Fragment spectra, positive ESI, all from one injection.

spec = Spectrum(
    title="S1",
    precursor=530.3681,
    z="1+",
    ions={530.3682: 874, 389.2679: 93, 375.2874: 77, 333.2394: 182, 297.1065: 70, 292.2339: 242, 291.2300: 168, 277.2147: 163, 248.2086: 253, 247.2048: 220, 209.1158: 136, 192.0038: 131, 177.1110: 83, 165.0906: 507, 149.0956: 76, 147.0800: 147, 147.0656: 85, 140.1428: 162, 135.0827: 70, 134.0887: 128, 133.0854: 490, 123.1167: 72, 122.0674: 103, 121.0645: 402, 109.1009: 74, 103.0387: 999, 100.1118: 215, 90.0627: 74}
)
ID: Fragments with one fitting formula: 140.1428 C9H18N+, 123.1167 C9H15+, 109.1009 C8H13+, 103.0387 C4H7O3+, 100.1118 C6H14N+. No confident formula. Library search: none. RT 17.3 min.

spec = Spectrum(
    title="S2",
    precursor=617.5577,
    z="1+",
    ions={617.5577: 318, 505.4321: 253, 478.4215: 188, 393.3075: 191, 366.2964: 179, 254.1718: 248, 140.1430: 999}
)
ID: Reads as inorganic or metal-containing ion. A better scan would help confirm this. RT 17.4 min.

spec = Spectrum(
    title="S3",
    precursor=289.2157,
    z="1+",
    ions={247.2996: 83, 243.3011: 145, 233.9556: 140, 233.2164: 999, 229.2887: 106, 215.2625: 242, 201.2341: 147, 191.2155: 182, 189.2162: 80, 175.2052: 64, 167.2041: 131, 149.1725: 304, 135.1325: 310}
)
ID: The ion is C19H29O2+. A better scan would help confirm this. Some main peaks are unassigned, so the spectrum may be mixed. RT 17.5 min.

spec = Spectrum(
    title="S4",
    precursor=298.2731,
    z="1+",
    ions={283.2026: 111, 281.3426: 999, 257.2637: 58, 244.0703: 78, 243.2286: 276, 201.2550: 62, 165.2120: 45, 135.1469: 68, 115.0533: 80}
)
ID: The ion is C18H36NO2+. Some main peaks are unassigned, so the spectrum may be mixed. RT 17.5 min.

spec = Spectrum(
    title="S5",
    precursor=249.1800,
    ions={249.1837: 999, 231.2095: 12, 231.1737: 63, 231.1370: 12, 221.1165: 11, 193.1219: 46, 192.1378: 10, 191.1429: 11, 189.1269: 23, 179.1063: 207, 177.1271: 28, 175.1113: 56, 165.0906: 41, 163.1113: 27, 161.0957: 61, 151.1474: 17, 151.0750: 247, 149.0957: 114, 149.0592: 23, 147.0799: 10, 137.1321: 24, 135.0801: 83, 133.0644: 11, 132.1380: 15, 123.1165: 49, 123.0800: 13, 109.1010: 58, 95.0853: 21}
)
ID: Fragments with one fitting formula: 151.1474 C11H19+, 132.1380 C7H18NO+. No confident formula. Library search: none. RT 17.5 min.

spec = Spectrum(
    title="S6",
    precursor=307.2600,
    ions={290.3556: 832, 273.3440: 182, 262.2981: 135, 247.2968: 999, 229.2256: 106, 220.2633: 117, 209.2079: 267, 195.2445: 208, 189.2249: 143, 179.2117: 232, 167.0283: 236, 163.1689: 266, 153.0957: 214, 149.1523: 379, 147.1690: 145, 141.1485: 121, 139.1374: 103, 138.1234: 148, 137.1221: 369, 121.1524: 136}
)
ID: The ion is C20H35O2+. A better scan would help confirm this. Some main peaks are unassigned, so the spectrum may be mixed. RT 17.6 min.

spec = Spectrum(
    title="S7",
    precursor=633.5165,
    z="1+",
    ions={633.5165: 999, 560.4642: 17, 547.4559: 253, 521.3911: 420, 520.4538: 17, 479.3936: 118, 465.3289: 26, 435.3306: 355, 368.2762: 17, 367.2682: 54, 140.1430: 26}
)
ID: Reads as inorganic or metal-containing ion. A better scan would help confirm this. RT 17.6 min.

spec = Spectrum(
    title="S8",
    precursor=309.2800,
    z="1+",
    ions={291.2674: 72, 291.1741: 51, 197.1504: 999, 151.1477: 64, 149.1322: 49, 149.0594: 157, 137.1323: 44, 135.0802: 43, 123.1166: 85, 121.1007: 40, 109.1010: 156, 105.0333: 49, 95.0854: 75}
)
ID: Fragments with one fitting formula: 151.1477 C11H19+, 123.1166 C9H15+, 109.1010 C8H13+, 95.0854 C7H11+. No confident formula. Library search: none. RT 17.7 min.

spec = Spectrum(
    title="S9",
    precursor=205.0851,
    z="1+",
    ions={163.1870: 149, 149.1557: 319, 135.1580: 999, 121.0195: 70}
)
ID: The ion is C12H13O3+. A better scan would help confirm this. Some main peaks are unassigned, so the spectrum may be mixed. RT 17.8 min.

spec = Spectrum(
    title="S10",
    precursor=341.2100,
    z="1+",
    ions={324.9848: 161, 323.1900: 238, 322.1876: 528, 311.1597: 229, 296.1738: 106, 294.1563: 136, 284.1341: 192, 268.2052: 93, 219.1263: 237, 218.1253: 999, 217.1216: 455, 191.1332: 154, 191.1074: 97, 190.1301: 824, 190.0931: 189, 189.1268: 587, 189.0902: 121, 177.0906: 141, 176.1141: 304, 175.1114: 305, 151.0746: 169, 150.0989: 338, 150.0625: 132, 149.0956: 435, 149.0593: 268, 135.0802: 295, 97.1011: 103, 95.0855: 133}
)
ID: Fragments with one fitting formula: 97.1011 C7H13+, 95.0855 C7H11+. No confident formula. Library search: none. RT 17.8 min.

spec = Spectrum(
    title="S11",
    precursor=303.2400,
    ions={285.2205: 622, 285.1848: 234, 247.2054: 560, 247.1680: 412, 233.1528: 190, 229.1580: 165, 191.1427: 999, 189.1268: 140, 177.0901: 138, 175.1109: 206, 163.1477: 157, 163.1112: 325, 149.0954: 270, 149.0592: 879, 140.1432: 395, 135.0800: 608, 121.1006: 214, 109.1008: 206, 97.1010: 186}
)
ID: Fragments with one fitting formula: 163.1477 C12H19+, 140.1432 C9H18N+, 121.1006 C9H13+, 109.1008 C8H13+, 97.1010 C7H13+. No confident formula. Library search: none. RT 17.8 min.

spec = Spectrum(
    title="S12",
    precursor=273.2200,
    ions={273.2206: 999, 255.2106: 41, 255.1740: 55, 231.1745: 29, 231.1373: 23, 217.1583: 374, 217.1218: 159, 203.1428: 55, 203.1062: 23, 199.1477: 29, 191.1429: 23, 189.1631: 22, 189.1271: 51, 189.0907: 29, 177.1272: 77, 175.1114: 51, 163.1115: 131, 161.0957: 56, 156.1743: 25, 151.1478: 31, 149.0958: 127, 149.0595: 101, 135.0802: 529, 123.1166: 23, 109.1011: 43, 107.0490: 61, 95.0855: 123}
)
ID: Neutral losses: C4H8 to 217.1583. Likely formula C19H28O ([M+H]+, ion C19H29O+). RT 17.8 min.

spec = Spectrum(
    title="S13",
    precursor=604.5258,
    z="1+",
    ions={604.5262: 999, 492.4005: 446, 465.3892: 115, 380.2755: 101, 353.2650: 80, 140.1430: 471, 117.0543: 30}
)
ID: Fragments with one fitting formula: 140.1430 C9H18N+, 117.0543 C5H9O3+. No confident formula. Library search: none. RT 17.9 min.

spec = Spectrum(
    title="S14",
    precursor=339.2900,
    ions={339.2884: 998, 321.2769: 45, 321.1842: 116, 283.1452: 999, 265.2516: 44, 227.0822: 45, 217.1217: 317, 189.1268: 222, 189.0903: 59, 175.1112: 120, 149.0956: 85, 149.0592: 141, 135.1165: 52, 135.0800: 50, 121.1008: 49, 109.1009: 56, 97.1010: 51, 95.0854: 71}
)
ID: Main product ions: 175.1112 C12H15O+, 149.0956 C10H13O+, 95.0854 C7H11+. Best ion formula, uncertain: C21H39O3+. Possibly formed in the source. RT 18.0 min.

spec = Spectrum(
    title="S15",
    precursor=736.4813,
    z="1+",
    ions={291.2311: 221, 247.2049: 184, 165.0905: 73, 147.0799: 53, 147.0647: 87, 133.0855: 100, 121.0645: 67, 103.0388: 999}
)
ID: Fragments with one fitting formula: 103.0388 C4H7O3+. Ranked ion formulas (unconfirmed): C37H70NO13+ 0.17. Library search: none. RT 18.0 min.

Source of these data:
Organism: Homo sapiens
Instrument: LTQ Orbitrap Velos
Treatment: mock infection
Method: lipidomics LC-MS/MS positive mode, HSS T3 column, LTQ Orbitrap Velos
Time: 0 h
Material: primary human airway epithelial cells
Dataset: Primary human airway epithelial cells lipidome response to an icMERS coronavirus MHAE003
